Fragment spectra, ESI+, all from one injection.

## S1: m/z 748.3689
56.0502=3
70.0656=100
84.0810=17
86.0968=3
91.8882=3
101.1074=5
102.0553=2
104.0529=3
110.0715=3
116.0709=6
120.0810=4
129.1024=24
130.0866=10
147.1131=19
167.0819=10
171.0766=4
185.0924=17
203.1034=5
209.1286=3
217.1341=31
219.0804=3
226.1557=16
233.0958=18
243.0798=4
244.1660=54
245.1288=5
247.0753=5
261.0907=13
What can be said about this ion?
Likely CSCCC(NC(=O)C(N)CCC(=O)O)C(=O)N1CCCC1C(=O)NC(Cc1ccccc1)C(=O)N1CCCC1C(=O)NC(CCCCN)C(=O)O or a close isomer (C35H53N7O9S, [M+H]+). Class: Polypeptides. Observed at 4.6 min.
Chance of each structure for C35H53N7O9S [M+H]+: CSCCC(NC(=O)C(N)CCC(=O)O)C(=O)N1CCCC1C(=O)NC(Cc1ccccc1)C(=O)N1CCCC1C(=O)NC(CCCCN)C(=O)O, p=0.78; not listed, p=0.22
Peak assignments: 70.0656 C4H8N+; 84.0810 C5H10N+; 101.1074 C5H13N2+; 116.0709 C5H10NO2+; 120.0810 C8H10N+; 129.1024 C6H13N2O+; 130.0866 C6H12NO2+; 147.1131 C6H15N2O2+; 167.0819 C8H11N2O2+; 185.0924 C8H13N2O3+; 217.1341 C13H17N2O+; 226.1557 C11H20N3O2+; 244.1660 C11H22N3O3+; 245.1288 C14H17N2O2+

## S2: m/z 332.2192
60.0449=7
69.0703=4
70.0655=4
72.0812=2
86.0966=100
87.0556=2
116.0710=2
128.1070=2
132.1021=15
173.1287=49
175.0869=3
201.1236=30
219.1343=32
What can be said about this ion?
[M+H]+ of C15H29N3O5; a weak lead is Leu-Ser-Ile, CCC(C)C(NC(=O)C(CO)NC(=O)C(N)CC(C)C)C(=O)O or something close to it. Observed at 4.8 min.
Chance of each structure for C15H29N3O5 [M+H]+: Ile-Ser-Ile, CCC(C)C(N)C(=O)NC(CO)C(=O)NC(C(=O)O)C(C)CC, p=0.11; Leu-Ser-Leu, CC(C)CC(N)C(=O)NC(CO)C(=O)NC(CC(C)C)C(=O)O, p=0.06; Ile-Ser-Leu, CCC(C)C(N)C(=O)NC(CO)C(=O)NC(CC(C)C)C(=O)O, p=0.04; Leu-Ser-Ile, CCC(C)C(NC(=O)C(CO)NC(=O)C(N)CC(C)C)C(=O)O, p=0.04; not listed, p=0.75
Peak assignments: 60.0449 C2H6NO+; 70.0655 C4H8N+; 86.0966 C5H12N+; 132.1021 C6H14NO2+; 173.1287 C8H17N2O2+ loss of C7H13NO3; 201.1236 C9H17N2O3+ loss of C6H13NO2; 219.1343 C9H19N2O4+ loss of C6H11NO

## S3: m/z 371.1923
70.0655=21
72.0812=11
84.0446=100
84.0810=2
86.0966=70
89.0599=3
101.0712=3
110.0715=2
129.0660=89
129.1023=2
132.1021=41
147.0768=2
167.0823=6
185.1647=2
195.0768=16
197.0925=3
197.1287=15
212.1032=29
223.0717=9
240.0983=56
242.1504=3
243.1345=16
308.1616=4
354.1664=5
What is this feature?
C16H27N4O6+; most likely C16H26N4O6 as [M+H]+. No structure assigned. Observed at 4.9 min.
Chance of each structure for C16H26N4O6 [M+H]+: CC(C)CC(NC(=O)C(CCC(N)=O)NC(=O)C1CCC(=O)N1)C(=O)O (in silico), p=0.09; CCC(C)C(NC(=O)C(CCC(N)=O)NC(=O)C1CCC(=O)N1)C(=O)O (in silico), p=0.03; not listed, p=0.88
Peak assignments: 70.0655 C4H8N+; 72.0812 C4H10N+; 84.0446 C4H6NO+; 86.0966 C5H12N+; 129.0660 C5H9N2O2+; 132.1021 C6H14NO2+; 167.0823 C8H11N2O2+; 195.0768 C9H11N2O3+ loss of C7H16N2O3; 197.1287 C10H17N2O2+ loss of C6H10N2O4; 212.1032 C9H14N3O3+ loss of C7H13NO3; 223.0717 C10H11N2O4+ loss of C6H16N2O2; 240.0983 C10H14N3O4+ loss of C6H13NO2; 243.1345 C11H19N2O4+ loss of C5H8N2O2; 308.1616 C15H22N3O4+ loss of CH5NO2; 354.1664 C16H24N3O6+ loss of NH3

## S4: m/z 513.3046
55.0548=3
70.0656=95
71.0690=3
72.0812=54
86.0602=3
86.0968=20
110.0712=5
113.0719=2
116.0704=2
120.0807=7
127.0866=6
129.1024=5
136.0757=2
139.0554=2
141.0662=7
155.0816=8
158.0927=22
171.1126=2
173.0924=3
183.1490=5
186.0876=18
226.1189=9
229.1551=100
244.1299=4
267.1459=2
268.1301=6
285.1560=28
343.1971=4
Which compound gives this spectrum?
Tentative composition C23H41N6O7+. Observed at 4.6 min.
Peak assignments: 70.0656 C4H8N+; 72.0812 C4H10N+; 86.0968 C5H12N+; 110.0712 C5H8N3+; 120.0807 C8H10N+; 127.0866 C6H11N2O+; 129.1024 C6H13N2O+; 141.0662 C6H9N2O2+; 155.0816 C7H11N2O2+; 158.0927 C6H12N3O2+; 183.1490 C10H19N2O+; 186.0876 C7H12N3O3+; 226.1189 C10H16N3O3+; 229.1551 C11H21N2O3+; 244.1299 C10H18N3O4+; 268.1301 C12H18N3O4+; 285.1560 C12H21N4O4+

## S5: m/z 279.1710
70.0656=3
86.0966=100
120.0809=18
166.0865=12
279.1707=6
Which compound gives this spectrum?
[M+H]+ of C15H22N2O3; a weak lead is H-Leu-Phe-OH, CC(C)CC(N)C(=O)NC(Cc1ccccc1)C(=O)O or something close to it. Class: Carboxylic acids and derivatives. Observed at 4.9 min.
Chance of each structure for C15H22N2O3 [M+H]+: H-Leu-Phe-OH, CC(C)CC(N)C(=O)NC(Cc1ccccc1)C(=O)O, p=0.53; H-Ile-Phe, CCC(C)C(N)C(=O)NC(Cc1ccccc1)C(=O)O, p=0.06; not listed, p=0.41
Peak assignments: 86.0966 C5H12N+ loss of C10H11NO3; 120.0809 C8H10N+ loss of C7H13NO3; 166.0865 C9H12NO2+ loss of C6H11NO; 279.1707 C15H23N2O3+ (precursor)

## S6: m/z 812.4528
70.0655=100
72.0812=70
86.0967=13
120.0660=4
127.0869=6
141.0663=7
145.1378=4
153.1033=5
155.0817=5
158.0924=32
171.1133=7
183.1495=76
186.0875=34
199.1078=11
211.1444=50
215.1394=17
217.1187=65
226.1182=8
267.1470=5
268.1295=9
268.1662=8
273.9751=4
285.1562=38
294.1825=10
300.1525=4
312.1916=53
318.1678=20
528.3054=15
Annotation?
Tentative composition C36H62N9O12+. Observed at 4.6 min.
Peak assignments: 70.0655 C4H8N+; 72.0812 C4H10N+; 86.0967 C5H12N+; 120.0660 C4H10NO3+; 127.0869 C6H11N2O+; 141.0663 C6H9N2O2+; 153.1033 C8H13N2O+; 155.0817 C7H11N2O2+; 158.0924 C6H12N3O2+; 171.1133 C8H15N2O2+; 183.1495 C10H19N2O+; 186.0875 C7H12N3O3+; 199.1078 C9H15N2O3+; 211.1444 C11H19N2O2+; 215.1394 C10H19N2O3+; 217.1187 C9H17N2O4+; 226.1182 C10H16N3O3+; 268.1295 C12H18N3O4+; 268.1662 C13H22N3O3+; 285.1562 C12H21N4O4+; 294.1825 C15H24N3O3+; 312.1916 C15H26N3O4+; 318.1678 C14H20N7O2+

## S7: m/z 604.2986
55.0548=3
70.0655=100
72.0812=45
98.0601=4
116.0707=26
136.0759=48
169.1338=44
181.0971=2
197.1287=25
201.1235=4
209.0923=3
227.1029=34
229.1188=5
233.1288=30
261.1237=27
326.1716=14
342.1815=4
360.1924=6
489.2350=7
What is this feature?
[M+H]+ of C29H41N5O9; a weak lead is beta-casochemotide-1, CC(C)C(NC(=O)C1CCCN1C(=O)C(N)Cc1ccc(O)cc1)C(=O)NC(CCC(=O)O)C(=O)N1CCCC1C(=O)O or something close to it. Observed at 4.6 min.
Chance of each structure for C29H41N5O9 [M+H]+: beta-casochemotide-1, CC(C)C(NC(=O)C1CCCN1C(=O)C(N)Cc1ccc(O)cc1)C(=O)NC(CCC(=O)O)C(=O)N1CCCC1C(=O)O, p=0.49; not listed, p=0.51
Peak assignments: 70.0655 C4H8N+; 72.0812 C4H10N+; 116.0707 C5H10NO2+; 136.0759 C8H10NO+; 169.1338 C9H17N2O+; 197.1287 C10H17N2O2+; 201.1235 C9H17N2O3+; 227.1029 C10H15N2O4+; 229.1188 C10H17N2O4+; 233.1288 C13H17N2O2+; 261.1237 C14H17N2O3+; 326.1716 C15H24N3O5+; 360.1924 C19H26N3O4+; 489.2350 C24H33N4O7+ loss of C5H9NO2

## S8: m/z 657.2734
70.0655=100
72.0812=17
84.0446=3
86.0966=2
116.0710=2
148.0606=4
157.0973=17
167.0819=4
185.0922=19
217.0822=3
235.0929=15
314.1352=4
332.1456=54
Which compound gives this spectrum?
Tentative composition C27H41N6O13+. Observed at 4.6 min.
Peak assignments: 70.0655 C4H8N+; 72.0812 C4H10N+; 157.0973 C7H13N2O2+; 167.0819 C8H11N2O2+; 185.0922 C8H13N2O3+; 235.0929 C8H15N2O6+; 332.1456 C13H22N3O7+

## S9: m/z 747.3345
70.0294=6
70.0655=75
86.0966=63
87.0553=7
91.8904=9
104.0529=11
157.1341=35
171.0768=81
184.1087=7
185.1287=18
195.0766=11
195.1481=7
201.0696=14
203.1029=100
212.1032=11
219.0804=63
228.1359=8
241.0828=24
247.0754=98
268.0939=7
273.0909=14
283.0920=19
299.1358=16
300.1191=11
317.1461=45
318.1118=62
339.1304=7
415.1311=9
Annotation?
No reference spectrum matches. Tentative formulas, best first: C37H51N2O14+ (score 0.13, explains 89%). By mass alone: 171.0768 C7H11N2O3+, 157.1341 C8H17N2O+, 87.0553 C3H7N2O+, 86.0966 C5H12N+, 70.0655 C4H8N+, 70.0294 C3H4NO+. Observed at 4.8 min.

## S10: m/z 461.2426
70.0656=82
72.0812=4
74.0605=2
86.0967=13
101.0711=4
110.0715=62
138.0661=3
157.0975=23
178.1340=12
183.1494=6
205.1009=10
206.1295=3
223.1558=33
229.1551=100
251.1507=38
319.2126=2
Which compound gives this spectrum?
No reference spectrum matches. No formula scored well. By mass alone: 157.0975 C7H13N2O2+, 110.0715 C5H8N3+, 86.0967 C5H12N+, 70.0656 C4H8N+. Observed at 4.7 min.

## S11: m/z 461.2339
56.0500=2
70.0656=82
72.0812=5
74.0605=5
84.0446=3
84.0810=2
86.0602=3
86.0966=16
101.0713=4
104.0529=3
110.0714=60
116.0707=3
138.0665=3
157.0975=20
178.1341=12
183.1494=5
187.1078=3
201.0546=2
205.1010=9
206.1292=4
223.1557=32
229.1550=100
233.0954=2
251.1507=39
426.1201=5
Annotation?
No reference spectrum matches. Tentative formulas, best first: C22H33N6O3S+ (score 0.15, explains 97%). By mass alone: 157.0975 C7H13N2O2+, 110.0714 C5H8N3+, 86.0966 C5H12N+, 72.0812 C4H10N+, 70.0656 C4H8N+. Observed at 4.7 min.

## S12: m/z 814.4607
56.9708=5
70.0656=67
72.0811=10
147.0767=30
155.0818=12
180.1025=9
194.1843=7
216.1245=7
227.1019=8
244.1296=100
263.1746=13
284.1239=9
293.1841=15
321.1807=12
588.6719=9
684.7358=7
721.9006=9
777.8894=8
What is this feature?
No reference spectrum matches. No formula scored well. By mass alone: 155.0818 C7H11N2O2+, 147.0767 C5H11N2O3+, 72.0811 C4H10N+, 70.0656 C4H8N+. Observed at 4.8 min.

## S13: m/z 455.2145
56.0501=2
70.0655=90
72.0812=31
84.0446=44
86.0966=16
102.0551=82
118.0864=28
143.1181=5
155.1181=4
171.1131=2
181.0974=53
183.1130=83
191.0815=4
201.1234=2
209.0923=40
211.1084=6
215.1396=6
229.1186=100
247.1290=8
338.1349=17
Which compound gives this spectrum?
C20H31N4O8+; most likely C20H30N4O8 as [M+H]+. No structure assigned. Observed at 4.9 min.
Chance of each structure for C20H32N4O9 [M+H-H2O]+: CC(C)C(NC(=O)C(CCC(=O)O)NC(=O)C1CCCN1C(=O)C(N)CCC(=O)O)C(=O)O (in silico), p=0.10; not listed, p=0.90
Peak assignments: 70.0655 C4H8N+; 72.0812 C4H10N+; 84.0446 C4H6NO+; 86.0966 C5H12N+; 102.0551 C4H8NO2+; 118.0864 C5H12NO2+; 143.1181 C7H15N2O+; 181.0974 C9H13N2O2+; 183.1130 C9H15N2O2+; 209.0923 C10H13N2O3+; 211.1084 C10H15N2O3+; 215.1396 C10H19N2O3+; 229.1186 C10H17N2O4+; 247.1290 C10H19N2O5+; 338.1349 C15H20N3O6+ loss of C5H11NO2

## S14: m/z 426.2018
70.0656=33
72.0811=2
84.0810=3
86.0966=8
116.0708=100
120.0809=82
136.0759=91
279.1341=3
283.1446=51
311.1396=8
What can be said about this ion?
Likely Phe-Tyr-Pro, NC(Cc1ccccc1)C(=O)NC(Cc1ccc(O)cc1)C(=O)N1CCCC1C(=O)O or a close isomer (C23H27N3O5, [M+H]+). Observed at 4.7 min.
Chance of each structure for C23H27N3O5 [M+H]+: Phe-Tyr-Pro, NC(Cc1ccccc1)C(=O)NC(Cc1ccc(O)cc1)C(=O)N1CCCC1C(=O)O, p=0.76; not listed, p=0.24
Peak assignments: 70.0656 C4H8N+; 86.0966 C5H12N+; 116.0708 C5H10NO2+; 120.0809 C8H10N+; 136.0759 C8H10NO+; 283.1446 C17H19N2O2+ loss of C6H9NO3; 311.1396 C18H19N2O3+ loss of C5H9NO2

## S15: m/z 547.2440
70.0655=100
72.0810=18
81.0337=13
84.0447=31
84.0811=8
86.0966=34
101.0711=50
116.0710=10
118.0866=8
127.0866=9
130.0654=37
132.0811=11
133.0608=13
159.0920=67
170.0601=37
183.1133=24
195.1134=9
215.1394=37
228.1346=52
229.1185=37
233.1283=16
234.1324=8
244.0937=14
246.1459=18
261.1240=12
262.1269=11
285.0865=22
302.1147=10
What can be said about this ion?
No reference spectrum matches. Tentative formulas, best first: C23H39N4O9S+ (score 0.24, explains 100%). By mass alone: 159.0920 C10H11N2+, 132.0811 C9H10N+, 130.0654 C9H8N+, 127.0866 C6H11N2O+, 118.0866 C5H12NO2+, 116.0710 C5H10NO2+, 101.0711 C4H9N2O+, 86.0966 C5H12N+, 84.0811 C5H10N+, 84.0447 C4H6NO+, 81.0337 C5H5O+, 72.0810 C4H10N+, 70.0655 C4H8N+. Observed at 4.6 min.

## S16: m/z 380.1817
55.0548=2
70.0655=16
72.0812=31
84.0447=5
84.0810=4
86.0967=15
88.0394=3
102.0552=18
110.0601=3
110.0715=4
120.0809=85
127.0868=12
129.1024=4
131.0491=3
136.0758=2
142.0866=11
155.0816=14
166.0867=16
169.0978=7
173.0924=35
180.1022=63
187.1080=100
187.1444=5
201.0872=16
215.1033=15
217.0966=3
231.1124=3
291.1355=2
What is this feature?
Tentative composition C18H26N3O6+. This scan alone may not settle the call. Observed at 4.8 min.
Chance of each structure for C18H25N3O6 [M+H]+: Asp-Phe-Val, CC(C)C(NC(=O)C(Cc1ccccc1)NC(=O)C(N)CC(=O)O)C(=O)O, p=0.40; not listed, p=0.60
Peak assignments: 70.0655 C4H8N+; 72.0812 C4H10N+; 84.0447 C4H6NO+; 84.0810 C5H10N+; 86.0967 C5H12N+; 102.0552 C4H8NO2+; 120.0809 C8H10N+; 127.0868 C6H11N2O+; 142.0866 C7H12NO2+; 155.0816 C7H11N2O2+; 166.0867 C9H12NO2+; 169.0978 C8H13N2O2+; 173.0924 C7H13N2O3+; 180.1022 C10H14NO2+; 187.1080 C8H15N2O3+ loss of C10H11NO3; 187.1444 C9H19N2O2+ loss of C9H7NO4; 201.0872 C8H13N2O4+ loss of C10H13NO2; 215.1033 C9H15N2O4+ loss of C9H11NO2

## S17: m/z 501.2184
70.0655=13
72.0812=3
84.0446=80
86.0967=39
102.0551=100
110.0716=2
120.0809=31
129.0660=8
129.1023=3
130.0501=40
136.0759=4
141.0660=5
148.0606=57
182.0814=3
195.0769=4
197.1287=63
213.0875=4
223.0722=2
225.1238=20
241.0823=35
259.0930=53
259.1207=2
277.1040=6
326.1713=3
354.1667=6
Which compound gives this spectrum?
C21H33N4O10+; most likely C21H32N4O10 as [M+H]+. No structure assigned. Observed at 4.8 min.
Chance of each structure for C21H32N4O10 [M+H]+: CC(C)CC(NC(=O)C1CCC(=O)N1)C(=O)NC(CCC(=O)O)C(=O)NC(CCC(=O)O)C(=O)O (in silico), p=0.13; CCC(C)C(NC(=O)C1CCC(=O)N1)C(=O)NC(CCC(=O)O)C(=O)NC(CCC(=O)O)C(=O)O (in silico), p=0.05; not listed, p=0.82
Peak assignments: 70.0655 C4H8N+; 84.0446 C4H6NO+; 86.0967 C5H12N+; 102.0551 C4H8NO2+; 120.0809 C8H10N+; 129.0660 C5H9N2O2+; 130.0501 C5H8NO3+; 141.0660 C6H9N2O2+; 148.0606 C5H10NO4+; 195.0769 C9H11N2O3+; 197.1287 C10H17N2O2+; 213.0875 C9H13N2O4+; 225.1238 C11H17N2O3+; 241.0823 C10H13N2O5+; 259.0930 C10H15N2O6+; 277.1040 C10H17N2O7+; 354.1667 C16H24N3O6+ loss of C5H9NO4

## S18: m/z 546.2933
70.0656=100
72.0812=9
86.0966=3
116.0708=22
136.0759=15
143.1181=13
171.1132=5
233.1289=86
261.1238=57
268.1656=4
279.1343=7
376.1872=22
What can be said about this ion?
[M+H]+ of C27H39N5O7; a weak lead is CC(N)C(=O)NC(C(=O)N1CCCC1C(=O)NC(Cc1ccc(O)cc1)C(=O)N1CCCC1C(=O)O)C(C)C or something close to it. Class: Polypeptides. Observed at 4.8 min.
Chance of each structure for C27H39N5O7 [M+H]+: CC(N)C(=O)NC(C(=O)N1CCCC1C(=O)NC(Cc1ccc(O)cc1)C(=O)N1CCCC1C(=O)O)C(C)C, p=0.58; not listed, p=0.42
Peak assignments: 70.0656 C4H8N+; 72.0812 C4H10N+; 116.0708 C5H10NO2+; 136.0759 C8H10NO+; 143.1181 C7H15N2O+; 171.1132 C8H15N2O2+; 233.1289 C13H17N2O2+; 261.1238 C14H17N2O3+; 268.1656 C13H22N3O3+; 279.1343 C14H19N2O4+; 376.1872 C19H26N3O5+ loss of C8H14N2O2

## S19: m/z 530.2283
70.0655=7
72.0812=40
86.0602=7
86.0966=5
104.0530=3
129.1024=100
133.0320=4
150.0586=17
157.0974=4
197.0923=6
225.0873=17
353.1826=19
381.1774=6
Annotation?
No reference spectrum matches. Tentative formulas, best first: C22H36N5O8S+ (score 0.23, explains 100%). By mass alone: 129.1024 C6H13N2O+, 86.0602 C4H8NO+, 72.0812 C4H10N+, 70.0655 C4H8N+. Observed at 4.8 min.

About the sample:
Organism: Bacteroides thetaiotaomicron
Instrument: Q Exactive
Sample: time: 72 h; extract: C18 SPE, methanol-water (1:1); strain: VPI-5482; medium: PSB; treatment: Mayonnaise extract; method: C18 reverse phase, positive mode, Q Exactive
Title: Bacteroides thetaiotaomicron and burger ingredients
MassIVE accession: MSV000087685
